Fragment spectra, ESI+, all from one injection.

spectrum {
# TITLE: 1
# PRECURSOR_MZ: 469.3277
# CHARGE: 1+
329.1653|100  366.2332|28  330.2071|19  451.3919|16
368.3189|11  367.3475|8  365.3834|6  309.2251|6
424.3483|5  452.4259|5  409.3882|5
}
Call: Ion formula probably C28H46NaO4+. tR 42.8 min.

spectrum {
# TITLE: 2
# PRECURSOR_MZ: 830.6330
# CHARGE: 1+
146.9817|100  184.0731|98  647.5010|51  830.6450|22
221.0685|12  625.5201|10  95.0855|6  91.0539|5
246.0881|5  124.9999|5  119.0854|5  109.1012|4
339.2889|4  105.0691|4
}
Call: Small ions: 95.0855 C7H11+, 91.0539 C7H7+. Formula: undetermined. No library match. tR 53.4 min.

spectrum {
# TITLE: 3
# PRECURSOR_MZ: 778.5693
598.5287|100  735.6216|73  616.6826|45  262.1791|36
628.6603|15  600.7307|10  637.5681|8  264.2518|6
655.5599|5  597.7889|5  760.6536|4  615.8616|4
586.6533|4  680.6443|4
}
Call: Ion formula C43H82NNaO7P+; adduct and structure open. This ion alone may not settle the call. tR 60.6 min.

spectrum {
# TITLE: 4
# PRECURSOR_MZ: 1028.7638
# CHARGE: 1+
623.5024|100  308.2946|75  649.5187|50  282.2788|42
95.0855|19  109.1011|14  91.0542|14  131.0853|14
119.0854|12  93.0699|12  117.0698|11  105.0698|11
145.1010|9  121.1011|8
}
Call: Small ions: 145.1010 C11H13+, 131.0853 C10H11+, 121.1011 C9H13+, 119.0854 C9H11+, 117.0698 C9H9+, 109.1011 C8H13+, 105.0698 C8H9+, 95.0855 C7H11+, 93.0699 C7H9+, 91.0542 C7H7+. Formula: undetermined. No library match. tR 63.1 min.

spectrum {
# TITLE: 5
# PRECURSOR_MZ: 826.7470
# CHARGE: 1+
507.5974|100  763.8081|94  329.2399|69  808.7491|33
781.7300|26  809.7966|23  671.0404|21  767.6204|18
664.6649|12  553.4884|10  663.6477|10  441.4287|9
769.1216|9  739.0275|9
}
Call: Ion formula probably C50H100NO7+. tR 66.3 min.

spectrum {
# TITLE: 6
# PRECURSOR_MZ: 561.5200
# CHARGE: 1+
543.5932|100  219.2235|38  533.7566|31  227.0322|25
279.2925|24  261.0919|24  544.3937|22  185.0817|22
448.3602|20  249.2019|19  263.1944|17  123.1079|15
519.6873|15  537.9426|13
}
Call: Ion formula probably C35H70NaO3+. This ion alone may not settle the call. tR 66.7 min.

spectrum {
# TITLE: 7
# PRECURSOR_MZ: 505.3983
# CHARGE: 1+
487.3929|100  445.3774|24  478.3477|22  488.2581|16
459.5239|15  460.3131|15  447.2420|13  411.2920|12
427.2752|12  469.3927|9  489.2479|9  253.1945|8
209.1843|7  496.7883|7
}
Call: Ion formula probably C30H53N2O4+. tR 74.6 min.

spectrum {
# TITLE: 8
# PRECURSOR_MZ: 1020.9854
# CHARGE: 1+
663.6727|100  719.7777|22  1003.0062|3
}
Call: Ion formula C65H130NO6+; adduct and structure open. tR 75.9 min.

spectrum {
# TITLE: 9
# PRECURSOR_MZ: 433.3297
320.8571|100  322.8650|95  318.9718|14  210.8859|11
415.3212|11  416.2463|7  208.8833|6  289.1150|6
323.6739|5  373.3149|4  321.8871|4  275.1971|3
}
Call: Ion formula probably C27H45O4+. Much of the strong signal is not assigned to this ion. tR 77.6 min.

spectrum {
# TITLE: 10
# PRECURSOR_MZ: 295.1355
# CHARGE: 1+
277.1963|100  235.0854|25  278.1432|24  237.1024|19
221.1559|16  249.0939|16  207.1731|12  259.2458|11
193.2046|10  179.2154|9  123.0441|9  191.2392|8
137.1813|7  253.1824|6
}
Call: Neutral losses: C2H6O to 249.0939. Small ions: 123.0441 C7H7O2+. Formula: undetermined. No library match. tR 78.0 min.

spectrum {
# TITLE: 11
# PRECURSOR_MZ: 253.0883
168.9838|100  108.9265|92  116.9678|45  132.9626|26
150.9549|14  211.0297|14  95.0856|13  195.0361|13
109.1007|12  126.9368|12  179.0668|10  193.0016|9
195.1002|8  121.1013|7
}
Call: Small ions: 121.1013 C9H13+, 109.1007 C8H13+, 95.0856 C7H11+. Formula: undetermined. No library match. tR 81.7 min.

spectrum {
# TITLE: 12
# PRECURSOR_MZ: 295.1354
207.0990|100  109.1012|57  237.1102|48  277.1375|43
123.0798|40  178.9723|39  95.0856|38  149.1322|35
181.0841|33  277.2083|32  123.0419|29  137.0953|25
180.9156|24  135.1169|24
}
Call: Small ions: 149.1322 C11H17+, 135.1169 C10H15+, 109.1012 C8H13+, 95.0856 C7H11+. Formula: undetermined. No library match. tR 89.1 min.

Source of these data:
Species: Mus musculus
Instrument: LTQ Orbitrap Velos
Sample: treatment: West Nile virus E218A mutant; method: LC-MS/MS lipidomics, positive mode, C18 150 mm; strain: C57BL/6J; extract: MPLEx chloroform/methanol, lipid phase; time: 1 days; material: brain cortex
Dataset: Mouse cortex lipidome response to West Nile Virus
